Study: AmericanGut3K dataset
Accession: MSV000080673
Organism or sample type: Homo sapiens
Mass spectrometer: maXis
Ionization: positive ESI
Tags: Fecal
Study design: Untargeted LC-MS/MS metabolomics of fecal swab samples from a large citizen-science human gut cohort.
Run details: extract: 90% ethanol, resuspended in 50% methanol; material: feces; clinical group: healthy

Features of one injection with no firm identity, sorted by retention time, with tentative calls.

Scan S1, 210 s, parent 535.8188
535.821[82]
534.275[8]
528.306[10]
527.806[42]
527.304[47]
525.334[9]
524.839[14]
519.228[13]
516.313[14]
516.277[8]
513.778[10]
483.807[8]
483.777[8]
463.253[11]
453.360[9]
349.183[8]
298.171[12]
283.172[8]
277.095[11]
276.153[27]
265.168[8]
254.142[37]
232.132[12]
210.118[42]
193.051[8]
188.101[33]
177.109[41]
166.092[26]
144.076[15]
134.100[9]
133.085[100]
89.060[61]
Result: Fragments with one fitting formula: 144.076 C5H10N3O2+, 89.060 C4H9O2+. Often a marker: 89.060 (polyethylene glycol unit); isomers are possible. Formula: undetermined. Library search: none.

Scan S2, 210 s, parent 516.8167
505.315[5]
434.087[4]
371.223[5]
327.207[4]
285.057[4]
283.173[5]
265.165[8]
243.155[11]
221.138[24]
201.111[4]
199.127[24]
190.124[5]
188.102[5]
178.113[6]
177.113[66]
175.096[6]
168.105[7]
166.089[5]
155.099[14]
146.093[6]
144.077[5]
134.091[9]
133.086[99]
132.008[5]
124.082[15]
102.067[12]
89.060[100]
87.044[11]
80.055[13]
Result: Fragments with one fitting formula: 133.086 C6H13O3+, 89.060 C4H9O2+, 87.044 C4H7O2+. Often a marker: 133.086 (polyethylene glycol unit), 89.060 (polyethylene glycol unit); isomers are possible. Formula: undetermined. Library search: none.

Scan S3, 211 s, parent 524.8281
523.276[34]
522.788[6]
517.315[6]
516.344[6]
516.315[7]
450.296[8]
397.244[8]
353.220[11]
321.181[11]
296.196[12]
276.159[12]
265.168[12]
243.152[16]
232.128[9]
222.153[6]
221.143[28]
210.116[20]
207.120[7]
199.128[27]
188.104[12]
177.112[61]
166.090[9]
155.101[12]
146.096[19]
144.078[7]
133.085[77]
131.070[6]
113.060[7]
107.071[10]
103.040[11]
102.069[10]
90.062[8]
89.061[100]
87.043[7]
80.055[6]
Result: Fragments with one fitting formula: 146.096 C10H12N+, 113.060 C6H9O2+, 107.071 C4H11O3+. Formula: undetermined. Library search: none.

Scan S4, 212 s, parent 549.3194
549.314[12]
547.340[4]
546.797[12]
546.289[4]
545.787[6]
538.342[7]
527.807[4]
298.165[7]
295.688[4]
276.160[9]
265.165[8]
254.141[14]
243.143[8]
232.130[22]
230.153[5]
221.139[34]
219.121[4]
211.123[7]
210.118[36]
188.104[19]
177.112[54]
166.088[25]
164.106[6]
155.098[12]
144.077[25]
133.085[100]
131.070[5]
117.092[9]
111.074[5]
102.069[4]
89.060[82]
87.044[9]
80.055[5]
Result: Fragments with one fitting formula: 89.060 C4H9O2+, 87.044 C4H7O2+. Often a marker: 89.060 (polyethylene glycol unit); isomers are possible. Formula: undetermined. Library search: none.

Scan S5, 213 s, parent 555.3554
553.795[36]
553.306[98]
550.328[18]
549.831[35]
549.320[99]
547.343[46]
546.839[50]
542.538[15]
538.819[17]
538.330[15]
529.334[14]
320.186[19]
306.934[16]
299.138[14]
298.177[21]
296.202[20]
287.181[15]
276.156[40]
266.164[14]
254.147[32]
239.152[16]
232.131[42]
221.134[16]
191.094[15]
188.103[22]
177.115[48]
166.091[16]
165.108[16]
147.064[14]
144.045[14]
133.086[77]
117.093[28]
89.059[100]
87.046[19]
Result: Tentative composition C30H51O9+. This scan alone may not settle the call. Much of the strong signal is not assigned to this ion.

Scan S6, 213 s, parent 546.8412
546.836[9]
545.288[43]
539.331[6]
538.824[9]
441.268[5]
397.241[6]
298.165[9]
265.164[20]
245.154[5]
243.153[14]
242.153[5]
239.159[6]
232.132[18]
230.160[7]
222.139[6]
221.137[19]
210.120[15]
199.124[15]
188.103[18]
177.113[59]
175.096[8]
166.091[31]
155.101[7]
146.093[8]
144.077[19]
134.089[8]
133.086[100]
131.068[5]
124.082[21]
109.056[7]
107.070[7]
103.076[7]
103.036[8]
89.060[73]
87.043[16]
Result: Fragments with one fitting formula: 107.070 C4H11O3+, 103.076 C5H11O2+, 89.060 C4H9O2+. Often a marker: 89.060 (polyethylene glycol unit); isomers are possible. Formula: undetermined. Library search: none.

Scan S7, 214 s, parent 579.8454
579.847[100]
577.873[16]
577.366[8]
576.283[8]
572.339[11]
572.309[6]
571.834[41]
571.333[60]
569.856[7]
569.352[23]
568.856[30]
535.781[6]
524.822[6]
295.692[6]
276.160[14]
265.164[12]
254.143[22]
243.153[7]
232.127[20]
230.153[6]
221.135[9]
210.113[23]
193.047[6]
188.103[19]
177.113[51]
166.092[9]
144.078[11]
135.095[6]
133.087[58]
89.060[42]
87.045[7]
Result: Fragments with one fitting formula: 133.087 C6H13O3+, 89.060 C4H9O2+, 87.045 C4H7O2+. Often a marker: 133.087 (polyethylene glycol unit), 89.060 (polyethylene glycol unit); isomers are possible. Formula: undetermined. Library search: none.

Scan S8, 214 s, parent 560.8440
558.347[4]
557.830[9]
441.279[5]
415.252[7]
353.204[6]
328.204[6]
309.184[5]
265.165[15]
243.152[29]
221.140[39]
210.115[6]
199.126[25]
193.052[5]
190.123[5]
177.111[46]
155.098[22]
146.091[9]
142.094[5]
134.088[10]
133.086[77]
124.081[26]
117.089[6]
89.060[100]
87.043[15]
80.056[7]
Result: Fragments with one fitting formula: 146.091 C5H12N3O2+, 89.060 C4H9O2+. Often a marker: 89.060 (polyethylene glycol unit); isomers are possible. Formula: undetermined. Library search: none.

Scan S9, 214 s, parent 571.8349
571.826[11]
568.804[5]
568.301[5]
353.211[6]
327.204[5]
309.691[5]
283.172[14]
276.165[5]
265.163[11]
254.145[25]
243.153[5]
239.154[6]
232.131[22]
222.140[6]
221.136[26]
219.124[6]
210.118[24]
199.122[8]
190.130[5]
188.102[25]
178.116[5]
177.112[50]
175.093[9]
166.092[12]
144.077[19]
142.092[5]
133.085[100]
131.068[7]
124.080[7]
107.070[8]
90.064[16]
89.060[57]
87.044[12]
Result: Fragments with one fitting formula: 107.070 C4H11O3+, 89.060 C4H9O2+, 87.044 C4H7O2+. Often a marker: 89.060 (polyethylene glycol unit); isomers are possible. Formula: undetermined. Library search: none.

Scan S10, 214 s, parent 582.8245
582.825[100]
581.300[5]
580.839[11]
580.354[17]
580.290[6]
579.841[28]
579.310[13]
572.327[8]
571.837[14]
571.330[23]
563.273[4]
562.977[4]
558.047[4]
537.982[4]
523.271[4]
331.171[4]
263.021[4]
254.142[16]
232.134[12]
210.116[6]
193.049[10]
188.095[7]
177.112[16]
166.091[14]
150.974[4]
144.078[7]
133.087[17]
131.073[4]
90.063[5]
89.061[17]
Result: Fragments with one fitting formula: 133.087 C6H13O3+, 89.061 C4H9O2+. Often a marker: 133.087 (polyethylene glycol unit), 89.061 (polyethylene glycol unit); isomers are possible. Formula: undetermined. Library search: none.

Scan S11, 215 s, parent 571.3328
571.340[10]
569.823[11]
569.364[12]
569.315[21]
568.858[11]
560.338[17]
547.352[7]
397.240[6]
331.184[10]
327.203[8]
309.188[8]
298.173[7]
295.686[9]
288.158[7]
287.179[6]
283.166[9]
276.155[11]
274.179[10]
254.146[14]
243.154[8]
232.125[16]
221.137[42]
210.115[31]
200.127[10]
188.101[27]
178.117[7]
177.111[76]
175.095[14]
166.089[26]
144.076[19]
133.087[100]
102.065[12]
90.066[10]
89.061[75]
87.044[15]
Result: Fragments with one fitting formula: 144.076 C5H10N3O2+, 133.087 C6H13O3+, 89.061 C4H9O2+. Often a marker: 133.087 (polyethylene glycol unit), 89.061 (polyethylene glycol unit); isomers are possible. Formula: undetermined. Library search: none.

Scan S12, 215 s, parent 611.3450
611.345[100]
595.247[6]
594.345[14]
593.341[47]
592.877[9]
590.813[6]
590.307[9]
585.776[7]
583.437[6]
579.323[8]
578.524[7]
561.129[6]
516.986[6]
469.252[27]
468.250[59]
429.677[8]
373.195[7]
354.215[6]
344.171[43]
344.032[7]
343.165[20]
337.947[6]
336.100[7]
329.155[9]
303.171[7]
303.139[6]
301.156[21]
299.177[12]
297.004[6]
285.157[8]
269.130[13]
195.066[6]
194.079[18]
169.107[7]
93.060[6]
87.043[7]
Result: Likely formula C33H46N4O7 ([M+H]+, ion C33H47N4O7+). Likely class: Tetrapyrroles and derivatives. This scan alone may not settle the call.

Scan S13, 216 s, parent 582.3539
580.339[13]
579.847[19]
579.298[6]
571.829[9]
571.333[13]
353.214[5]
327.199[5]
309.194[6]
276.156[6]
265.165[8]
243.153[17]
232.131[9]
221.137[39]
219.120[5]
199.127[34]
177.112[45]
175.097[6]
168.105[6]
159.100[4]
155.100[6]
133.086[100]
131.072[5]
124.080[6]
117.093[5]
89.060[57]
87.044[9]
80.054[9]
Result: Fragments with one fitting formula: 89.060 C4H9O2+, 87.044 C4H7O2+. Often a marker: 89.060 (polyethylene glycol unit); isomers are possible. Formula: undetermined. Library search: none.

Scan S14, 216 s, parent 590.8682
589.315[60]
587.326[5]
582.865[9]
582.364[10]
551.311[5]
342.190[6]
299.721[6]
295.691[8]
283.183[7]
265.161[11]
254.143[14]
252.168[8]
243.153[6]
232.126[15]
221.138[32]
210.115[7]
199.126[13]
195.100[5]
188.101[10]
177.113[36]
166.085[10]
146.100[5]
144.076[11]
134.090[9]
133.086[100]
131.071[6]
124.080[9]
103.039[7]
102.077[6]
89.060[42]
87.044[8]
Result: Fragments with one fitting formula: 103.039 C4H7O3+, 89.060 C4H9O2+, 87.044 C4H7O2+. Often a marker: 89.060 (polyethylene glycol unit); isomers are possible. Formula: undetermined. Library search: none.

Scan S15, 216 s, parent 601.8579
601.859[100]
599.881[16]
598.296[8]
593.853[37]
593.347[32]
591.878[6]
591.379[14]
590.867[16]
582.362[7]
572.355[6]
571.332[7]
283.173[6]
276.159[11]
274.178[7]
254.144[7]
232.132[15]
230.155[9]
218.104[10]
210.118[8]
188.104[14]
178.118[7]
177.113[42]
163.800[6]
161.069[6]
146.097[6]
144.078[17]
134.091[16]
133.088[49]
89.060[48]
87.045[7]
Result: Fragments with one fitting formula: 146.097 C10H12N+, 89.060 C4H9O2+, 87.045 C4H7O2+. Often a marker: 89.060 (polyethylene glycol unit); isomers are possible. Formula: undetermined. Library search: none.
